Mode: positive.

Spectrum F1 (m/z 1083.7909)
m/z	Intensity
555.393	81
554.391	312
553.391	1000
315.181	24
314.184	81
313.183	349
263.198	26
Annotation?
Best ion formula, uncertain: C60H116NaO10S2+. Another ion of the same compound would help confirm this. Some main peaks are unassigned, so the spectrum may be mixed. tR 5.9 min.

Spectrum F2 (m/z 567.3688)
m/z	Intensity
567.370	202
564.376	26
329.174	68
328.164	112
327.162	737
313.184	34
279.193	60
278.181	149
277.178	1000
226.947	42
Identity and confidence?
Ranked ion formulas (unconfirmed): C28H56O9P+ 0.29. tR 4.6 min.

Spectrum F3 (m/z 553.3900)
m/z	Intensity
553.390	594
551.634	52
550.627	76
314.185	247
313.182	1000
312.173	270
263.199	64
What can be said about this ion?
Best ion formula, uncertain: C30H58NaO5S+. tR 6.0 min.
Chance of each structure for C30H58O5S [M+Na]+: Didodecyl 3,3'-sulphinylbispropionate, CCCCCCCCCCCCOC(=O)CC[S+]([O-])CCC(=O)OCCCCCCCCCCCC 0.37; not listed 0.63

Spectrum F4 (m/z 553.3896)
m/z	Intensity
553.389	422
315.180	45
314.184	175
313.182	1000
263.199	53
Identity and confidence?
Ion C30H58NaO5S+, likely [M+Na]+ of C30H58O5S; structure open. tR 5.8 min.
Chance of each structure for C30H58O5S [M+Na]+: Didodecyl 3,3'-sulphinylbispropionate, CCCCCCCCCCCCOC(=O)CC[S+]([O-])CCC(=O)OCCCCCCCCCCCC 0.37; not listed 0.63

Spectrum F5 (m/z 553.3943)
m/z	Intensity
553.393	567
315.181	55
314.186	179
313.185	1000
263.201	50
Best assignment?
Ion C30H58NaO5S+, likely [M+Na]+ of C30H58O5S; structure open. tR 5.8 min.
Peaks: 313.185 C17H29O3S+; 553.393 precursor
Chance of each structure for C30H58O5S [M+Na]+: Didodecyl 3,3'-sulphinylbispropionate, CCCCCCCCCCCCOC(=O)CC[S+]([O-])CCC(=O)OCCCCCCCCCCCC 0.37; not listed 0.63

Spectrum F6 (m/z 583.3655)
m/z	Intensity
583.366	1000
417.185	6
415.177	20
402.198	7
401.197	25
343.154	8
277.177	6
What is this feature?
Ranked ion formulas (unconfirmed): C33H52NaO7+ 0.19; C28H56O10P+ 0.13. tR 4.9 min.

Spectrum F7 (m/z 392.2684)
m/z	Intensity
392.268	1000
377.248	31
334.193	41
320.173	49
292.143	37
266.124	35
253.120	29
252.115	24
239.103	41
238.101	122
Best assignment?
The ion is C25H34N3O+. tR 3.5 min.
Peaks: 252.115 C15H14N3O+; 292.143 C18H18N3O+; 320.173 C20H22N3O+ (loss of C5H12); 334.193 C21H24N3O+ (loss of C4H10); 392.268 precursor

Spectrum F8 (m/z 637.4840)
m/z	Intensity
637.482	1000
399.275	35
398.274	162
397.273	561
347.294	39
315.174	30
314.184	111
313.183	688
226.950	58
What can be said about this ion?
Ranked ion formulas (unconfirmed): C36H65N2O7+ 0.11. tR 8.6 min.

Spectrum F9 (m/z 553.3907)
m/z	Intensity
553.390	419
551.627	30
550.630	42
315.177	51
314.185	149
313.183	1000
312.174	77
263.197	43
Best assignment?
Ion C30H58NaO5S+, likely [M+Na]+ of C30H58O5S; structure open. tR 5.9 min.
Peaks: 263.197 C15H28NaO2+; 553.390 precursor
Chance of each structure for C30H58O5S [M+Na]+: Didodecyl 3,3'-sulphinylbispropionate, CCCCCCCCCCCCOC(=O)CC[S+]([O-])CCC(=O)OCCCCCCCCCCCC 0.37; not listed 0.63

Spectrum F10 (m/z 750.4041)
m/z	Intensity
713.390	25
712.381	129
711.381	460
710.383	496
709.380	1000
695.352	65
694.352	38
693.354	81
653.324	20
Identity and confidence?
Ranked ion formulas (unconfirmed): C46H56NO8+ 0.24. tR 5.5 min.

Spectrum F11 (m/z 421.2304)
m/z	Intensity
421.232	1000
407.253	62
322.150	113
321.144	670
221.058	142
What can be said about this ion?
[M+Na]+ of C18H39O7P; best candidate, uncertain: Tri(butoxyethyl)phosphate, CCCCOCCOP(=O)(OCCOCCCC)OCCOCCCC. A better scan would help confirm this. tR 3.3 min.
Peaks: 321.144 C12H27NaO6P+; 421.232 precursor
Chance of each structure for C18H39O7P [M+Na]+: Tri(butoxyethyl)phosphate, CCCCOCCOP(=O)(OCCOCCCC)OCCOCCCC 0.68; not listed 0.32

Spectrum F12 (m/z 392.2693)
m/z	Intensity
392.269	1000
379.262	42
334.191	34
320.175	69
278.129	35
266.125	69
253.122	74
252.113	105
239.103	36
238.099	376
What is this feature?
[M+H]+ of C25H33N3O; a weak lead is Streptorubin, CCCCC1CCCCCCC2=NC(=Cc3[nH]c(-c4ccc[nH]4)cc3OC)C1=C2 or something close to it. tR 3.7 min.
Peaks: 238.099 C14H12N3O+; 252.113 C15H14N3O+; 278.129 C17H16N3O+; 320.175 C20H22N3O+ (loss of C5H12); 334.191 C21H24N3O+ (loss of C4H10); 392.269 precursor
Chance of each structure for C25H33N3O [M+H]+: Streptorubin, CCCCC1CCCCCCC2=NC(=Cc3[nH]c(-c4ccc[nH]4)cc3OC)C1=C2 0.43; Butylcycloheptylprodigiosin, CCCCC1CCCCCCc2[nH]c(C=c3[nH]c(=C4C=CC=N4)cc3OC)cc21 0.19; not listed 0.38

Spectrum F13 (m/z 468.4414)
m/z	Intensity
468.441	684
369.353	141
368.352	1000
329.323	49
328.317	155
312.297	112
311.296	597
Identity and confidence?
[M+H]+ of C29H57NO3; a weak lead is CCCCCCCCCCCCCCCCCC(=O)OCCN1C(C)(C)CC(O)CC1(C)C or something close to it. Class: Fatty Acyls. tR 4.0 min.
Peaks: 311.296 C20H39O2+; 368.352 C23H46NO2+; 468.441 precursor
Chance of each structure for C29H57NO3 [M+H]+: CCCCCCCCCCCCCCCCCC(=O)OCCN1C(C)(C)CC(O)CC1(C)C 0.63; not listed 0.37

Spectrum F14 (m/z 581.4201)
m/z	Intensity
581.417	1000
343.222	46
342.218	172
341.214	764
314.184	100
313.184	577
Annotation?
Ranked ion formulas (unconfirmed): C30H62O8P+ 0.24. tR 6.4 min.

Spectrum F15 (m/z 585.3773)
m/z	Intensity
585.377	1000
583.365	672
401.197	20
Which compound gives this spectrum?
Ranked ion formulas (unconfirmed): C35H53O7+ 0.09. tR 4.7 min.

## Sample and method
Source given for the study: Marine Actinomycetes
Instrument: micrOTOF-Q II
Study design: Butanol extracts of small-scale cultures of marine actinomycete strains from a culture collection were profiled by LC-MS. Each run is a different strain, so the dataset is a survey of strain chemistry and not a designed comparison.
Preparation in this study: Small-scale cultures in ISP2 medium extracted with butanol; analysed by LC-MS on a micrOTOF-Q II.
Extract: butanol
Medium: ISP2
Material: culture extract
Strain: cnh410
Study: 1000Actinomycetes-Butanol
